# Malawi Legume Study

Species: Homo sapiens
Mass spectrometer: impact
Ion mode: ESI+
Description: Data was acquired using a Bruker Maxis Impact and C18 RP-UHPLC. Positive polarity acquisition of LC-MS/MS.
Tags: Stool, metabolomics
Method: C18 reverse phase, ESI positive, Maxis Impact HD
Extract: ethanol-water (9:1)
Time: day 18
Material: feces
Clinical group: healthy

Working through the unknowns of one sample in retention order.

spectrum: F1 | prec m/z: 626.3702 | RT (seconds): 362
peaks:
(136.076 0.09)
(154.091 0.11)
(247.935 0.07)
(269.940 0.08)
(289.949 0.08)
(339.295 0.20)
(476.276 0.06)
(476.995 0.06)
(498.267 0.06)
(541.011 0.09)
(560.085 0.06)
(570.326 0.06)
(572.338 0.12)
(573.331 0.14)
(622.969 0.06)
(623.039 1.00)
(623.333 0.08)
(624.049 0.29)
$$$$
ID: Mass differences fit 3 H2O to 572.338.

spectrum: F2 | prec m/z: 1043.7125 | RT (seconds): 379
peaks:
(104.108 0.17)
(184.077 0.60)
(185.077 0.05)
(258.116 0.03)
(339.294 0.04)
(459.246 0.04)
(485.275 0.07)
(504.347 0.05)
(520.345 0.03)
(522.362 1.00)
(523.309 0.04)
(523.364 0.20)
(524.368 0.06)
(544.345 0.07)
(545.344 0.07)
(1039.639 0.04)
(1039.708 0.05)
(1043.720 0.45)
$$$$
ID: Ion formula C52H105N2O14P2+; adduct and structure open.

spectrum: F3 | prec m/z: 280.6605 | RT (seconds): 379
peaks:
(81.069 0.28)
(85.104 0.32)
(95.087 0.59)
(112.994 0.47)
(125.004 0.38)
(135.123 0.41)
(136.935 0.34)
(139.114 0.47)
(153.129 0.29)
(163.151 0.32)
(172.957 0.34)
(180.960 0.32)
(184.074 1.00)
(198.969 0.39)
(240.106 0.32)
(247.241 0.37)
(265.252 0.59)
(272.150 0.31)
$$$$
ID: Not annotated.

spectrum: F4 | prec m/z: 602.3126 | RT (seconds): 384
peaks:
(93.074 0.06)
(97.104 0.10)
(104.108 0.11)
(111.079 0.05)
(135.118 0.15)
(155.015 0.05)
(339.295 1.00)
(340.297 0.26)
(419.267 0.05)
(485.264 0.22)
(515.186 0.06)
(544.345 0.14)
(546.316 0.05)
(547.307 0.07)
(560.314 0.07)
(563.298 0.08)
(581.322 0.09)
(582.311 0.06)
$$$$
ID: Fragments with one fitting formula: 135.118 C10H15+, 104.108 C5H14NO+.

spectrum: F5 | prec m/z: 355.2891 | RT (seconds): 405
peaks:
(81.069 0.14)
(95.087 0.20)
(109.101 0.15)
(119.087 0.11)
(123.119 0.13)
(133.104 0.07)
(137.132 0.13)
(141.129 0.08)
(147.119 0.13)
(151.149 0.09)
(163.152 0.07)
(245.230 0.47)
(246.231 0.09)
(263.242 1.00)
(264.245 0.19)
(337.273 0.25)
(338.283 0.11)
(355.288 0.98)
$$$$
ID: Fragments with one fitting formula: 151.149 C11H19+, 137.132 C10H17+, 109.101 C8H13+, 95.087 C7H11+.

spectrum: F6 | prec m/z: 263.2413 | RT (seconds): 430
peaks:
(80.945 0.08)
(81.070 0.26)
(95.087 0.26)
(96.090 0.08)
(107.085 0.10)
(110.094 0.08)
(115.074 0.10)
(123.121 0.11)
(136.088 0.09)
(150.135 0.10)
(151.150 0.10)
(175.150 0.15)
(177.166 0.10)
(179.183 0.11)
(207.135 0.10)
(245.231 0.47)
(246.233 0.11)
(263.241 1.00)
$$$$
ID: Mass differences fit H2O to 245.231.

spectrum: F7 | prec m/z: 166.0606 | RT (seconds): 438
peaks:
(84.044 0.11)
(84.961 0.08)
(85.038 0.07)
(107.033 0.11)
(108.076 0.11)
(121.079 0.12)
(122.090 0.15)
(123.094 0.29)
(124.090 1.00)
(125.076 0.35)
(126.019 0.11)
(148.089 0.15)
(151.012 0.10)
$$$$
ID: Fragments with one fitting formula: 84.044 C4H6NO+.

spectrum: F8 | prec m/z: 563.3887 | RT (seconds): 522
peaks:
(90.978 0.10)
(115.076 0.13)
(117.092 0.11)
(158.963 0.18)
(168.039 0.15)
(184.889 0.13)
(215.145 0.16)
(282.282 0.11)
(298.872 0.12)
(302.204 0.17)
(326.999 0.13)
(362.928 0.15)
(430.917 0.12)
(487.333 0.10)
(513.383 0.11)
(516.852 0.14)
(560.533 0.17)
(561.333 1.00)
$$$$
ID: Fragments with one fitting formula: 168.039 C6H6N3O3+, 117.092 C6H13O2+, 115.076 C6H11O2+.
